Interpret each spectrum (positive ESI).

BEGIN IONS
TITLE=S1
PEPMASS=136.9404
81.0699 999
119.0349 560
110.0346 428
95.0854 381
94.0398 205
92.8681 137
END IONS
No formula scored well. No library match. It comes off at 180 s.

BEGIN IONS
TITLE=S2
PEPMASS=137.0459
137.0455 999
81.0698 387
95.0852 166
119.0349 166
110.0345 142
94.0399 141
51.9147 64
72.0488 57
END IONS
The ion is C5H5N4O+. It comes off at 182 s.

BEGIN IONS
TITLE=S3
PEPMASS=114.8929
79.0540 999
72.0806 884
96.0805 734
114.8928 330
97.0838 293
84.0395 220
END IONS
No formula scored well. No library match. It comes off at 184 s.

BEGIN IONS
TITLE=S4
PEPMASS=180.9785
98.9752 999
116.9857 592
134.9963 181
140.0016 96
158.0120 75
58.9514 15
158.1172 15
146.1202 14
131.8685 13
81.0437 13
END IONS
Reads as inorganic or metal-containing ion. Confidence 0.80. It comes off at 184 s.

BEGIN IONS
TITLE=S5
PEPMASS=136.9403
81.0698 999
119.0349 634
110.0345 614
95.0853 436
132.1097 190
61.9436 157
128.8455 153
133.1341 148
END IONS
No formula scored well. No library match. It comes off at 185 s.

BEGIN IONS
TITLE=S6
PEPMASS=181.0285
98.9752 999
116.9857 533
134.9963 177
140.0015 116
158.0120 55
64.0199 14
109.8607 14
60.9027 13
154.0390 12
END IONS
Reads as calcium adduct ion (CaC6H9N2O2+). Confidence 0.89. It comes off at 187 s.

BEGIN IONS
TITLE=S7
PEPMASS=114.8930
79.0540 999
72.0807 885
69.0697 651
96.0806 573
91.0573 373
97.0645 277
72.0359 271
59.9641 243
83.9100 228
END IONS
No formula scored well. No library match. It comes off at 189 s.

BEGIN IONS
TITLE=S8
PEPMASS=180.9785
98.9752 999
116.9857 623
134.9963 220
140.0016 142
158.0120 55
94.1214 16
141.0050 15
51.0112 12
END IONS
Reads as inorganic or metal-containing ion. Confidence 0.80. It comes off at 189 s.

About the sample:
Mass spectrometer: Thermo Fusion
Method: positive ion mode
Material: metabolite standards
Run type: standard
Title: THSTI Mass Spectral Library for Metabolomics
Tags: metabolomics, standards
